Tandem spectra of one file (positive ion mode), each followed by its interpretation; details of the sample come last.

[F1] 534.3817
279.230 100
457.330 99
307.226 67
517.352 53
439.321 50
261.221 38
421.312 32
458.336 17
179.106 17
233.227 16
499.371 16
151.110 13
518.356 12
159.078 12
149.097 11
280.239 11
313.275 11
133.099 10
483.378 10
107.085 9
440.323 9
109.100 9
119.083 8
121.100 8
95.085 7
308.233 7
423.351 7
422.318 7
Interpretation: Mass differences fit NH3 to 517.352. Ion formula probably C31H52NO6+. RT 12.2 min.
Chance of each structure for C31H48O6 [M+NH4]+: Fusidic acid, CC(=O)OC1CC2(C)C(CC(O)C3C4(C)CCC(O)C(C)C4CCC32C)C1=C(CCC=C(C)C)C(=O)O (24%); something else (76%)

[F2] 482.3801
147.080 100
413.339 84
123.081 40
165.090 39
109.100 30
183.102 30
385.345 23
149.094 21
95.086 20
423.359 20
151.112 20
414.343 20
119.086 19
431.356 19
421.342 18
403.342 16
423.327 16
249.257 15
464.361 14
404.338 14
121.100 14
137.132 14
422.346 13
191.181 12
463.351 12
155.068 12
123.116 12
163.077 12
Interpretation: C28H52NO5+; most likely C28H48O5 as [M+NH4]+. No structure assigned. This scan alone may not settle the call. RT 12.2 min.

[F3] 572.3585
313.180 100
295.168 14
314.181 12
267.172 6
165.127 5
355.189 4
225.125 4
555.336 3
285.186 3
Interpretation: Ion formula probably C33H50NO7+. RT 12.3 min.

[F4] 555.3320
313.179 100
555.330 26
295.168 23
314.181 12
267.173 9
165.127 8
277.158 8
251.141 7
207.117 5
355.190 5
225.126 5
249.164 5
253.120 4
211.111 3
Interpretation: Formula candidates: C31H48NaO7+ (score 0.10, explains 100%). RT 12.3 min.

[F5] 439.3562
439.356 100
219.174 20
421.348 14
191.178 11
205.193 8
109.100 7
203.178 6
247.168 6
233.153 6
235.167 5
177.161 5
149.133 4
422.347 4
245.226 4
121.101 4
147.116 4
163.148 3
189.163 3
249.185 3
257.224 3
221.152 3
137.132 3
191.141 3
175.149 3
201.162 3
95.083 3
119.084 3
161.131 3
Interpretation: Mass differences fit H2O to 421.348. C30H47O2+; most likely C30H46O2 as [M+H]+. No structure assigned. RT 12.3 min.
Chance of each structure for C30H46O2 [M+H]+: CC1CCC2(C)CCC3(C)C(=CCC4C5(C)C=C(O)C(=O)C(C)(C)C5CCC43C)C2C1C (4%); CC1(C)CCC2(C)CCC3(C)C(=CCC4C5(C)C(=O)C(=O)CC(C)(C)C5CCC43C)C2C1 (3%); CC1CCC2(C(=O)O)CCC3(C)C(=CCC4C5(C)CC=CC(C)(C)C5CCC43C)C2C1C (3%); something else (90%)

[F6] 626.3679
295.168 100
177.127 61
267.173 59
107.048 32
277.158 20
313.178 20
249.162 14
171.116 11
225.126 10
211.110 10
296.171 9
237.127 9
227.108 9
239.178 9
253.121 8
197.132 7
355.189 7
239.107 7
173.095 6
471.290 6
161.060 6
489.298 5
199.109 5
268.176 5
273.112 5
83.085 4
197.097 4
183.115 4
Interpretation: C36H52NO8+; most likely C36H48O8 as [M+NH4]+. No structure assigned. RT 12.3 min.

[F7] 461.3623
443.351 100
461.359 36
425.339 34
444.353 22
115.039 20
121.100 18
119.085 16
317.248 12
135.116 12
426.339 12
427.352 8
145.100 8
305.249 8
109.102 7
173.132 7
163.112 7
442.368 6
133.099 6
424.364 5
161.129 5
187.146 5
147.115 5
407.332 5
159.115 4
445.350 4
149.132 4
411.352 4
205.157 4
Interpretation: Mass differences fit H2O to 443.351, 2 H2O to 425.339. Ion formula probably C29H49O4+. RT 12.3 min.

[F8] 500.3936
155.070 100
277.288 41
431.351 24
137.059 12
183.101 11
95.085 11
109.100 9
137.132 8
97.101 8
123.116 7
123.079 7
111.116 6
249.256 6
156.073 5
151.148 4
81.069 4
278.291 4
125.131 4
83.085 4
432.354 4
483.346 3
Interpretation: C28H54NO6+; most likely C28H50O6 as [M+NH4]+. No structure assigned. RT 12.4 min.
Chance of each structure for C28H50O6 [M+NH4]+: CCCCCCCCCCCCCCCC(O)CC1CC(O)CC2(CC3OC(=O)CCC3O2)O1 (11%); something else (89%)

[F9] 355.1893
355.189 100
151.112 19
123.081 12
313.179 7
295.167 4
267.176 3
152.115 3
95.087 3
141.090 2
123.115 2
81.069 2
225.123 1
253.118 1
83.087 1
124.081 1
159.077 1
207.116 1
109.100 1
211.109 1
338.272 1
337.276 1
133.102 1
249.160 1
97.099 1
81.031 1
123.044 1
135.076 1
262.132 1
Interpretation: Mass differences fit C2H2O to 313.179, C2H4O2 to 295.167. Ion formula probably C22H27O4+. Possibly formed in the source. RT 12.5 min.

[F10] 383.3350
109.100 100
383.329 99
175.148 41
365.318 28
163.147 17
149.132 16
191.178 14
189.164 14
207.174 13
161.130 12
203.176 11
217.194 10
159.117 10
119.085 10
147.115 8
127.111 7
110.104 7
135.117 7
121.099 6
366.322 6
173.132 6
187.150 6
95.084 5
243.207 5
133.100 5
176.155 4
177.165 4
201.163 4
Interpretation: Ion formula probably C27H43O+. RT 12.5 min.

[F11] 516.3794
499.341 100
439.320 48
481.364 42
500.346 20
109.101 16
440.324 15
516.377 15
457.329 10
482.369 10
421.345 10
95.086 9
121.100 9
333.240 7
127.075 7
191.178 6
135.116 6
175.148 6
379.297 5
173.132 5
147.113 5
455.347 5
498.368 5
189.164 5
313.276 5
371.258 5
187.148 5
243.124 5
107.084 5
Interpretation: By mass alone: 95.086 C7H11+. Formula candidates: C30H50N3O4+ (score 0.44, explains 100%). RT 12.5 min.

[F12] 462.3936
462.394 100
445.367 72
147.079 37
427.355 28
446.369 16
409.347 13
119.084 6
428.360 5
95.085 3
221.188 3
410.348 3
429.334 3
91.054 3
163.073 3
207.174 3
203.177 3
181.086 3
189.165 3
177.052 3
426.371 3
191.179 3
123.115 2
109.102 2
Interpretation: Mass differences fit NH3 to 445.367, H2O + NH3 to 427.355. C29H52NO3+; most likely C29H48O3 as [M+NH4]+. No structure assigned. RT 12.5 min.

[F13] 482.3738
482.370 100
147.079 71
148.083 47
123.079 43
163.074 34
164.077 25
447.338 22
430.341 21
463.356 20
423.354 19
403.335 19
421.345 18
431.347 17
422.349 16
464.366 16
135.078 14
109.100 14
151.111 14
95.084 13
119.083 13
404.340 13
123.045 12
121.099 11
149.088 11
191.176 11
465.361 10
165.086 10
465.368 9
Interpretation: Mass differences fit H2O to 464.366, H2O + NH3 to 447.338, C2H4O2 to 422.349. RT 12.5 min.

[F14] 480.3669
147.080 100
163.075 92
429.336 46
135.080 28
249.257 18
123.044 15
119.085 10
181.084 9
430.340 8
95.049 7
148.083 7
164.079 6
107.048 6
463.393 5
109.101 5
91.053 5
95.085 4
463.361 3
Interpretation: Formula candidates: C28H50NO5+ (score 0.64, explains 90%). RT 12.5 min.

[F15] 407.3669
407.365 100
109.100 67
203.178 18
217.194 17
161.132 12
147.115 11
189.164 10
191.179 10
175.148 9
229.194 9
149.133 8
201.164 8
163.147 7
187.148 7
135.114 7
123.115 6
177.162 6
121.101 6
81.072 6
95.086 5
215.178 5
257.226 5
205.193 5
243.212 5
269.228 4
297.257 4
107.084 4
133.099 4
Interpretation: C30H47+; most likely C30H50O2 as [M+H-2H2O]+. No structure assigned. This scan alone may not settle the call. RT 12.6 min.

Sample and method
Organism: Euphorbia milii
MS platform: Maxis II q-TOF
Study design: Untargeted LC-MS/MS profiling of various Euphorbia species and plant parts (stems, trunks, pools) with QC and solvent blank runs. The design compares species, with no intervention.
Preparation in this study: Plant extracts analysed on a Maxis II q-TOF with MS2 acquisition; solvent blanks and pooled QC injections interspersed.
Project: Various plant parts
Tags: Euphorbia, LC-MS
MassIVE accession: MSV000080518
